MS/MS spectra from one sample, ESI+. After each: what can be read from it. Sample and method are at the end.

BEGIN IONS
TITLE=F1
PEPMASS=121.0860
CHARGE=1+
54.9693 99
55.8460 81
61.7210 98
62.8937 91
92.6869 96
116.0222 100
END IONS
Tentative composition C5H13O3+. Some main peaks are unassigned, so the spectrum may be mixed. Retention 1109 s. Collision energy 35.

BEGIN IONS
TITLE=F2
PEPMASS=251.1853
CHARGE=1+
51.0631 4
57.0337 14 C3H5O+ (C9H22O4 lost)
57.0820 5
59.0496 100 C3H7O+ (C9H20O4 lost)
86.9972 5
97.9135 5
111.9269 4
117.0913 8 C6H13O2+ (C6H14O3 lost)
133.9643 5
138.0318 4
176.8761 7
199.0110 6
211.9132 6
215.9227 6
241.8358 6
END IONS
Ion C12H27O5+, likely [M+H]+ of C12H26O5; structure open. A better scan would help confirm this. Confidence 0.93. Retention 1109 s. Collision energy 35.
Candidates for C12H26O5 [M+H]+, with the chance of each: 0.48 Tetrapropylene glycol, CC(O)COC(C)COC(C)COC(C)CO; 0.06 CC(O)COCC(C)OC(C)COCC(C)O; 0.05 1-[2-[2-(2-hydroxypropoxy)propoxy]propoxy]propan-2-ol, CC(O)COCC(C)OCC(C)OCC(C)O; 0.03 3-[3-[3-(3-hydroxypropoxy)propoxy]propoxy]propan-1-ol, OCCCOCCCOCCCOCCCO; 0.38 something else

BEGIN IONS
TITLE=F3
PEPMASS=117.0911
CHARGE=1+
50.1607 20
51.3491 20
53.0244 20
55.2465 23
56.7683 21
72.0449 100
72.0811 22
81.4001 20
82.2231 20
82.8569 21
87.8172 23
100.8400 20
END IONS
Ion C6H13O2+, likely [M+H]+ of C6H12O2; structure open. Some main peaks are unassigned, so the spectrum may be mixed. Retention 1109 s. Collision energy 35.

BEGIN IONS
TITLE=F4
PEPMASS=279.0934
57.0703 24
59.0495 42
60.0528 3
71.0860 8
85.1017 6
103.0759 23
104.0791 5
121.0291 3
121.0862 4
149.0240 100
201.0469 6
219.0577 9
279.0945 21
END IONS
Tentative composition C18H16OP+. Some main peaks are unassigned, so the spectrum may be mixed. The spectrum may be mixed. Retention 1110 s. Collision energy 35.

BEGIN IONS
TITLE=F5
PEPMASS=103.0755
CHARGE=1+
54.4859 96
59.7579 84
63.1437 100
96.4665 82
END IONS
Ion formula C5H11O2+; adduct and structure open. A better scan would help confirm this. Some main peaks are unassigned, so the spectrum may be mixed. Retention 1110 s. Collision energy 35.

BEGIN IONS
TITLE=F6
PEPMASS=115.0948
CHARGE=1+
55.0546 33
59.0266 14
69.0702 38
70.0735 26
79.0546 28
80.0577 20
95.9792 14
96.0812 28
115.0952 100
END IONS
[M+H]+ of C6H11NO; best candidate, uncertain: Caprolactam, OC1=NCCCCC1. What was isolated is the M+1 isotope of that ion. Confidence 0.68. The spectrum may be mixed. Retention 1111 s. Collision energy 35.

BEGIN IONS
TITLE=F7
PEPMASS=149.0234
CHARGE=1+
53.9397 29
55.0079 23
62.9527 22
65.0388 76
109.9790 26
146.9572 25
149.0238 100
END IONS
Tentative composition C8H5O3+. Retention 1113 s. Collision energy 35.

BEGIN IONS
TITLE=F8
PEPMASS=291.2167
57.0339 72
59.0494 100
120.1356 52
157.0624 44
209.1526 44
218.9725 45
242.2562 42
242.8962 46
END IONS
Tentative composition C15H31O5+. Some main peaks are unassigned, so the spectrum may be mixed. Retention 1113 s. Collision energy 35.

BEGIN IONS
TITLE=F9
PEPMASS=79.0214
53.0057 13
55.0911 13
61.0110 21 C2H5S+ (H2O lost)
63.9982 100
72.5932 14
79.0217 80 C2H7OS+ precursor
END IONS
Ion C2H7OS+, likely [M+H]+ of C2H6OS; structure open. Confidence 0.75. Retention 1113 s. Collision energy 35.
Candidates for C2H6OS [M+H]+, with the chance of each: 0.21 Dimethyl sulfoxide, C[S+](C)[O-]; 0.04 2-Mercaptoethanol, OCCS; 0.75 something else

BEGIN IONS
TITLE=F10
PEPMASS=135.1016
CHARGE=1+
59.0494 100 C3H7O+ (C3H8O2 lost)
60.6701 36
68.2453 32
132.9833 28
END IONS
Ion C6H15O3+, likely [M+H]+ of C6H14O3; structure open. A better scan would help confirm this. Confidence 0.73. Retention 1114 s. Collision energy 35.
Candidates for C6H14O3 [M+H]+, with the chance of each: 0.31 1,2,6-Hexanetriol, OCCCCC(O)CO; 0.07 Diglyme, COCCOCCOC; 0.06 poly(propylene glycol) macromolecule, CC(O)COC(C)CO; 0.56 something else

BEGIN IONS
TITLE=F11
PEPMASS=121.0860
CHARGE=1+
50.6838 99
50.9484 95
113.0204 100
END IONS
Tentative composition C5H13O3+. A better scan would help confirm this. Some main peaks are unassigned, so the spectrum may be mixed. Retention 1115 s. Collision energy 35.

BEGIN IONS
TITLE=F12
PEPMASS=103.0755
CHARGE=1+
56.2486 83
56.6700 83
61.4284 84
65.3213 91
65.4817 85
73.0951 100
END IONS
Ion formula C5H11O2+; adduct and structure open. A better scan would help confirm this. Some main peaks are unassigned, so the spectrum may be mixed. Retention 1115 s. Collision energy 35.

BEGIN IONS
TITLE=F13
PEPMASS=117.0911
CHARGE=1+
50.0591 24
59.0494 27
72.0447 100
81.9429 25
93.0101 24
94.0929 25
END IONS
Ion C6H13O2+, likely [M+H]+ of C6H12O2; structure open. Some main peaks are unassigned, so the spectrum may be mixed. Retention 1115 s. Collision energy 35.

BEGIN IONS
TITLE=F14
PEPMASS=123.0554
80.0501 60 C5H6N+ (HNCO lost)
96.0447 24 C5H6NO+ (HCN lost)
123.0559 100 C6H7N2O+ precursor
END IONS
[M+H]+ of C6H6N2O; a weak lead is Nicotinamide, NC(=O)c1cccnc1 or something close to it. Confidence 0.57. Retention 1115 s. Collision energy 35.
Candidates for C6H6N2O [M+H]+, with the chance of each: 0.44 Nicotinamide, NC(=O)c1cccnc1; 0.08 Isonicotinamide, NC(=O)c1ccncc1; 0.48 something else

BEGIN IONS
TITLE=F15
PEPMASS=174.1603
58.0655 11 C3H8N+ (C5H12N2O lost)
72.0448 7 C3H6NO+ (C5H14N2 lost)
100.0762 100 C5H10NO+ (C3H10N2 lost)
156.1502 7 C8H18N3+ (H2O lost)
157.1341 6 C8H17N2O+ (NH3 lost)
174.1607 22 C8H20N3O+ precursor
END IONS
[M+H]+ of C8H19N3O; best candidate, uncertain: N-[3-(3-aminopropylamino)propyl]acetamide, CC(=O)NCCCNCCCN. Class: Carboxylic acids and derivatives. Confidence 0.52. Retention 1116 s. Collision energy 35.
Candidates for C8H19N3O [M+H]+, with the chance of each: 0.52 N-[3-(3-aminopropylamino)propyl]acetamide, CC(=O)NCCCNCCCN; 0.48 something else

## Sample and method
Species: Vibrio cholerae
Instrument: Thermo Fusion Orbitrap
Study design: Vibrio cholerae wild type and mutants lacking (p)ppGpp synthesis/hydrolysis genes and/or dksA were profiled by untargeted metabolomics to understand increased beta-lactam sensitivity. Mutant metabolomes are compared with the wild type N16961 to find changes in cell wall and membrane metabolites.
Sample: method: hilic pos; material: bacterial cells; strain: N16961 background; factor: mutanat; sample source: Bacterial origin
Project: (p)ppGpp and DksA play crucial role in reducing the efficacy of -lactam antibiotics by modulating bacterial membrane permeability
